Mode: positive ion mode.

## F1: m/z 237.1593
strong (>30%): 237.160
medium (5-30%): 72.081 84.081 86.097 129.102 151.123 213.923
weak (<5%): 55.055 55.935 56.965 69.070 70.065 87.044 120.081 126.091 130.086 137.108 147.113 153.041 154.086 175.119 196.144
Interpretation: Best ion formula, uncertain: C13H21N2O2+. This scan alone may not settle the call. RT 70 s.
Fragment ions: 237.160: C13H21N2O2+ precursor; 154.086: C8H12NO2+ loss of C5H9N; 151.123: C9H15N2+ loss of C4H6O2; 147.113: C6H15N2O2+ loss of C7H6; 137.108: C8H13N2+; 130.086: C6H12NO2+; 129.102: C6H13N2O+; 126.091: C7H12NO+; 120.081: C8H10N+; 87.044: C4H7O2+; 86.097: C5H12N+; 84.081: C5H10N+; 72.081: C4H10N+; 70.065: C4H8N+; 69.070: C5H9+; 55.055: C4H7+

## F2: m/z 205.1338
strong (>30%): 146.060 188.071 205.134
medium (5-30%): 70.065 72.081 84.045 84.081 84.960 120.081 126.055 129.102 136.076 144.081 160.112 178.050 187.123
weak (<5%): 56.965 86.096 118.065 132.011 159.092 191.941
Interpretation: The ion is C12H17N2O+. RT 71 s.
Fragment ions: 205.134: C12H17N2O+ precursor; 187.123: C12H15N2+ loss of H2O; 160.112: C11H14N+ loss of CH3NO; 159.092: C10H11N2+ loss of C2H6O; 146.060: C9H8NO+ loss of C3H9N; 144.081: C10H10N+ loss of C2H7NO; 136.076: C8H10NO+ loss of C4H7N; 129.102: C6H13N2O+ loss of C6H4; 120.081: C8H10N+ loss of C4H7NO; 118.065: C8H8N+ loss of C4H9NO; 86.096: C5H12N+; 84.081: C5H10N+; 84.045: C4H6NO+; 72.081: C4H10N+; 70.065: C4H8N+

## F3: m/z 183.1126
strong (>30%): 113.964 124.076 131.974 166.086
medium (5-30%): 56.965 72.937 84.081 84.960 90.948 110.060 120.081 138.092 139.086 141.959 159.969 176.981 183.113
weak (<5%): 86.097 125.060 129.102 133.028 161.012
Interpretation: The ion is C9H15N2O2+. Another ion of the same compound would help confirm this. RT 77 s.

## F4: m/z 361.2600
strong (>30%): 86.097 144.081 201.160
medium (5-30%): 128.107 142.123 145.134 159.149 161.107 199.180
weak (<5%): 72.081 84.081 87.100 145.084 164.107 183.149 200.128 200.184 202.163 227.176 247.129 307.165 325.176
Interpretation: Fragments with one fitting formula: 161.107 C10H13N2+, 159.149 C8H19N2O+, 145.134 C7H17N2O+, 144.081 C10H10N+, 142.123 C8H16NO+, 128.107 C7H14NO+, 86.097 C5H12N+. Tentative formulas, best first: C20H33N4O2+ (score 0.17, explains 82%). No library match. RT 71 s.

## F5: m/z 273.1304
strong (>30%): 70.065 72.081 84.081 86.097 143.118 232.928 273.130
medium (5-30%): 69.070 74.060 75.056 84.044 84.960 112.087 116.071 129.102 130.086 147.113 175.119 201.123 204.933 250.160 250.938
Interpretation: Fragments with one fitting formula: 147.113 C6H15N2O2+, 143.118 C7H15N2O+, 130.086 C6H12NO2+, 129.102 C6H13N2O+, 116.071 C5H10NO2+, 112.087 C5H10N3+, 86.097 C5H12N+, 84.081 C5H10N+, 84.044 C4H6NO+, 75.056 C2H7N2O+, 74.060 C3H8NO+, 72.081 C4H10N+, 70.065 C4H8N+, 69.070 C5H9+. Tentative formulas, best first: C9H17N6O4+ (score 0.15, explains 79%). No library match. RT 73 s.

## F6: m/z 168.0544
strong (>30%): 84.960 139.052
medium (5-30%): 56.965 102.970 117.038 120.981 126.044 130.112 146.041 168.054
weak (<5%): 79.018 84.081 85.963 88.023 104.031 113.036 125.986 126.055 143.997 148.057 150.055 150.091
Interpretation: Reads as metal adduct ion. RT 81 s.

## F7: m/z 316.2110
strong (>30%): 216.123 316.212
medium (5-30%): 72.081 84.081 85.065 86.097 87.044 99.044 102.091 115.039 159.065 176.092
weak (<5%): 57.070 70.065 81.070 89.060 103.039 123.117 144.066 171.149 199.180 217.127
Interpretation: [M+H]+ of C16H29NO5; best candidate, uncertain: COC(=O)CCC(=O)OCCN1C(C)(C)CC(O)CC1(C)C. RT 76 s.
Chance of each structure for C16H29NO5 [M+H]+: COC(=O)CCC(=O)OCCN1C(C)(C)CC(O)CC1(C)C: 63%; C=C(CC(=O)OC)OOCCN1C(C)(C)CC(O)CC1(C)C: 6%; COC(=O)CCC(=O)OCCN1C(C)(C)CCC(O)C1(C)C: 3%; something else: 28%
Fragment ions: 316.212: C16H30NO5+ precursor; 216.123: C10H18NO4+; 176.092: C7H14NO4+; 159.065: C7H11O4+; 123.117: C9H15+; 115.039: C5H7O3+; 102.091: C5H12NO+; 99.044: C5H7O2+; 87.044: C4H7O2+; 86.097: C5H12N+; 85.065: C5H9O+; 84.081: C5H10N+; 72.081: C4H10N+

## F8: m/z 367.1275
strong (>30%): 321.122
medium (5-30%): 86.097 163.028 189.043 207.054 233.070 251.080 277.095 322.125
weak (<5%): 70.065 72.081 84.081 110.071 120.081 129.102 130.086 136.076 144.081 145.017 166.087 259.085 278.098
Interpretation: Mass differences fit CH2O2 to 321.122. Fragments with one fitting formula: 86.097 C5H12N+. Tentative formulas, best first: C12H23N4O7S+ (score 0.13, explains 96%). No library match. RT 75 s.

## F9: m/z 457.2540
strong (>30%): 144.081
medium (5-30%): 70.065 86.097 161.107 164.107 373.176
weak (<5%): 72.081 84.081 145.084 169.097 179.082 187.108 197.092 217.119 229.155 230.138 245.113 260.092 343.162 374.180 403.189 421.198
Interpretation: Fragments with one fitting formula: 164.107 C10H14NO+, 161.107 C10H13N2+, 144.081 C10H10N+, 86.097 C5H12N+, 70.065 C4H8N+. Tentative formulas, best first: C22H37N2O8+ (score 0.43, explains 86%). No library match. RT 72 s.

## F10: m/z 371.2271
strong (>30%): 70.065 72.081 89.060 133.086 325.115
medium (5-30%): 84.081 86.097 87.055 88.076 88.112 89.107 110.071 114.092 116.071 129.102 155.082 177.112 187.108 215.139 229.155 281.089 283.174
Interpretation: Fragments with one fitting formula: 155.082 C7H11N2O2+, 129.102 C6H13N2O+, 116.071 C5H10NO2+, 114.092 C6H12NO+, 89.107 C4H13N2+, 89.060 C4H9O2+, 88.112 C5H14N+, 88.076 C4H10NO+, 87.055 C3H7N2O+, 86.097 C5H12N+, 84.081 C5H10N+, 72.081 C4H10N+, 70.065 C4H8N+. No confident formula. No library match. RT 77 s.

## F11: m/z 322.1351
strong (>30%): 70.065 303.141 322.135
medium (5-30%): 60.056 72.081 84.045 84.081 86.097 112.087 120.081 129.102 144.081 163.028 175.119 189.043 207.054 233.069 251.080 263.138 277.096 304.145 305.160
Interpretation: Fragments with one fitting formula: 144.081 C10H10N+, 129.102 C6H13N2O+, 120.081 C8H10N+, 86.097 C5H12N+, 84.081 C5H10N+, 84.045 C4H6NO+, 72.081 C4H10N+, 70.065 C4H8N+. No confident formula. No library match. RT 77 s.

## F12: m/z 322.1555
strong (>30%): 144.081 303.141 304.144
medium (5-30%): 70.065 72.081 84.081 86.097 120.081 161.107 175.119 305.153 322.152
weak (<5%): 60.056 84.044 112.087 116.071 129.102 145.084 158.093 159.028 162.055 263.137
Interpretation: Fragments with one fitting formula: 161.107 C10H13N2+, 144.081 C10H10N+, 120.081 C8H10N+, 86.097 C5H12N+, 84.081 C5H10N+, 72.081 C4H10N+, 70.065 C4H8N+. No confident formula. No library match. RT 71 s.

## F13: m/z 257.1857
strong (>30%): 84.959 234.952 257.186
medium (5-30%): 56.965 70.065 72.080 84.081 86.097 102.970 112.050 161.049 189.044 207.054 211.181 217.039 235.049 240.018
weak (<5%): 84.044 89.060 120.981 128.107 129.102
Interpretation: The ion is C13H25N2O3+. This scan alone may not settle the call. RT 74 s.

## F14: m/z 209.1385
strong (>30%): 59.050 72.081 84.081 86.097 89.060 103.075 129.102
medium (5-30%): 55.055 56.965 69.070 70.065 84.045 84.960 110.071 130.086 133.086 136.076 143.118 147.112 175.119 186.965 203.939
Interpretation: Fragments with one fitting formula: 147.112 C6H15N2O2+, 143.118 C7H15N2O+, 136.076 C8H10NO+, 130.086 C6H12NO2+, 129.102 C6H13N2O+, 110.071 C5H8N3+, 103.075 C5H11O2+, 89.060 C4H9O2+, 86.097 C5H12N+, 84.081 C5H10N+, 84.045 C4H6NO+, 72.081 C4H10N+, 70.065 C4H8N+, 59.050 C3H7O+. No confident formula. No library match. RT 70 s.

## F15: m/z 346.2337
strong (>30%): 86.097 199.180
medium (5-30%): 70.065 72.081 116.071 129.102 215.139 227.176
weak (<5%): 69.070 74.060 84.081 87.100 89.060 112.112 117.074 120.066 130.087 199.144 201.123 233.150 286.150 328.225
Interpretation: [M+H]+ of C16H31N3O5; a weak lead is Leu-Leu-Thr, CC(C)CC(N)C(=O)NC(CC(C)C)C(=O)NC(C(=O)O)C(C)O or something close to it. RT 81 s.
Fragment ions: 233.150: C10H21N2O4+; 227.176: C12H23N2O2+; 215.139: C10H19N2O3+; 199.180: C11H23N2O+; 199.144: C10H19N2O2+; 129.102: C6H13N2O+; 116.071: C5H10NO2+; 89.060: C4H9O2+; 86.097: C5H12N+; 84.081: C5H10N+; 72.081: C4H10N+; 70.065: C4H8N+

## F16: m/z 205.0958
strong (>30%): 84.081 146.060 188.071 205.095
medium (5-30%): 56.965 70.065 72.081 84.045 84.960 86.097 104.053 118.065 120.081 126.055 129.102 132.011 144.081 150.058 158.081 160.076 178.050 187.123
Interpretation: [M+H]+ of C11H12N2O2, probably Tryptophan, NC(Cc1c[nH]c2ccccc12)C(=O)O. This scan alone may not settle the call. RT 73 s.
Chance of each structure for C11H12N2O2 [M+H]+: Tryptophan, NC(Cc1c[nH]c2ccccc12)C(=O)O: 73%; 2-(1H-indol-3-ylmethylamino)acetic acid, O=C(O)CNCc1c[nH]c2ccccc12: 11%; something else: 16%
Fragment ions: 205.095: C11H13N2O2+ precursor; 188.071: C11H10NO2+ loss of NH3; 160.076: C10H10NO+ loss of CH3NO; 146.060: C9H8NO+ loss of C2H5NO; 144.081: C10H10N+ loss of CH3NO2; 126.055: C6H8NO2+ loss of C5H5N; 120.081: C8H10N+ loss of C3H3NO2; 118.065: C8H8N+ loss of C3H5NO2; 84.081: C5H10N+; 84.045: C4H6NO+; 70.065: C4H8N+

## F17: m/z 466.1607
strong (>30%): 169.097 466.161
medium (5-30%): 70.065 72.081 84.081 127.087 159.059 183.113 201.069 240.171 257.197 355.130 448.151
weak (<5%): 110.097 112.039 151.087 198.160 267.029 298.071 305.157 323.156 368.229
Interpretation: Mass differences fit H2O to 448.151. Fragments with one fitting formula: 169.097 C8H13N2O2+, 151.087 C8H11N2O+, 127.087 C6H11N2O+, 112.039 C5H6NO2+, 110.097 C7H12N+, 84.081 C5H10N+, 72.081 C4H10N+, 70.065 C4H8N+. No confident formula. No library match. RT 78 s.

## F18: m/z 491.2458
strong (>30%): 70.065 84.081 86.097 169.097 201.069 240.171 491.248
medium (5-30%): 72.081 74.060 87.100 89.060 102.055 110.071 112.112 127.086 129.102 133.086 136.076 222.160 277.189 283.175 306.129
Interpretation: Fragments with one fitting formula: 169.097 C8H13N2O2+, 129.102 C6H13N2O+, 112.112 C7H14N+, 110.071 C5H8N3+, 102.055 C4H8NO2+, 89.060 C4H9O2+, 86.097 C5H12N+, 84.081 C5H10N+, 74.060 C3H8NO+, 72.081 C4H10N+, 70.065 C4H8N+. No confident formula. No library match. RT 76 s.

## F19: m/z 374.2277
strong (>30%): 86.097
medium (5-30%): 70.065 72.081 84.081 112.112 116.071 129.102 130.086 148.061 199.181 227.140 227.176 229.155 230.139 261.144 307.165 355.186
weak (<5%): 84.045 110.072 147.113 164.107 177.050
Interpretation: [M+H]+ of C17H31N3O6; a weak lead is Ile-Ile-Glu, CCC(C)C(N)C(=O)NC(C(=O)NC(CCC(=O)O)C(=O)O)C(C)CC or something close to it. RT 72 s.
Chance of each structure for C17H31N3O6 [M+H]+: Ile-Ile-Glu, CCC(C)C(N)C(=O)NC(C(=O)NC(CCC(=O)O)C(=O)O)C(C)CC: 16%; Leu-Leu-Glu, CC(C)CC(N)C(=O)NC(CC(C)C)C(=O)NC(CCC(=O)O)C(=O)O: 10%; Ile-Leu-Glu, CCC(C)C(N)C(=O)NC(CC(C)C)C(=O)NC(CCC(=O)O)C(=O)O: 7%; Leu-Ile-Glu, CCC(C)C(NC(=O)C(N)CC(C)C)C(=O)NC(CCC(=O)O)C(=O)O: 5%; something else: 62%
Fragment ions: 307.165: C16H23N2O4+ loss of CH9NO2; 261.144: C11H21N2O5+; 230.139: C11H20NO4+; 229.155: C11H21N2O3+; 227.176: C12H23N2O2+; 227.140: C11H19N2O3+; 199.181: C11H23N2O+; 164.107: C10H14NO+; 148.061: C5H10NO4+; 130.086: C6H12NO2+; 129.102: C6H13N2O+; 116.071: C5H10NO2+; 112.112: C7H14N+; 110.072: C5H8N3+; 86.097: C5H12N+; 84.081: C5H10N+; 84.045: C4H6NO+; 72.081: C4H10N+; 70.065: C4H8N+

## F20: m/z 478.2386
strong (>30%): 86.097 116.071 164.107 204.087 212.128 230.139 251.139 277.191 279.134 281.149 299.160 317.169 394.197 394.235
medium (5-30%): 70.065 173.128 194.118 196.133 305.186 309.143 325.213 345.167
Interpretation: Ion C20H36N3O10+, likely [M+H]+ of C20H35N3O10; structure open. RT 78 s.
Chance of each structure for C20H35N3O10 [M+H]+: CC(C)CC(NC(=O)C(CO)NCC(=O)C(O)C(O)C(O)CO)C(=O)N1CCCC1C(=O)O (in silico): 7%; CCC(C)C(NC(=O)C(CO)NCC(=O)C(O)C(O)C(O)CO)C(=O)N1CCCC1C(=O)O (in silico): 3%; something else: 90%
Fragment ions: 394.197: C19H28N3O6+ loss of CH8O4; 345.167: C15H25N2O7+; 325.213: C17H29N2O4+; 317.169: C14H25N2O6+; 305.186: C17H25N2O3+; 299.160: C14H23N2O5+; 281.149: C14H21N2O4+; 277.191: C16H25N2O2+; 251.139: C13H19N2O3+; 230.139: C11H20NO4+; 212.128: C11H18NO3+; 204.087: C8H14NO5+; 196.133: C11H18NO2+; 194.118: C11H16NO2+; 173.128: C8H17N2O2+; 164.107: C10H14NO+; 116.071: C5H10NO2+; 86.097: C5H12N+; 70.065: C4H8N+

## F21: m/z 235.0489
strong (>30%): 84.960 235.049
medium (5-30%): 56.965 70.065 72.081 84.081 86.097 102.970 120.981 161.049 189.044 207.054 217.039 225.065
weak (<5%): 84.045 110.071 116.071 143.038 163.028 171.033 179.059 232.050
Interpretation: Probably not a sample metabolite as such: calcium adduct ion, CaC7H15O6+. RT 74 s.

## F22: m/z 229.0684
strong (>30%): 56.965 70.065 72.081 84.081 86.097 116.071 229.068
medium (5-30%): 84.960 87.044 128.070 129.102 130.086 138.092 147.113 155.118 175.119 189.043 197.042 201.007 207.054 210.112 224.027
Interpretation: Mass differences fit CH4O to 197.042. Fragments with one fitting formula: 87.044 C4H7O2+, 70.065 C4H8N+. No confident formula. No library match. RT 79 s.

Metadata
Sample origin: Homo sapiens
Acquired on: Q Exactive
Study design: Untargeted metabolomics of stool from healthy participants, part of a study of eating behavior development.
Material: stool
Extract: ethanol-water (9:1)
Clinical group: healthy
Method: C18 RP-UHPLC, Q Exactive, positive mode
Project: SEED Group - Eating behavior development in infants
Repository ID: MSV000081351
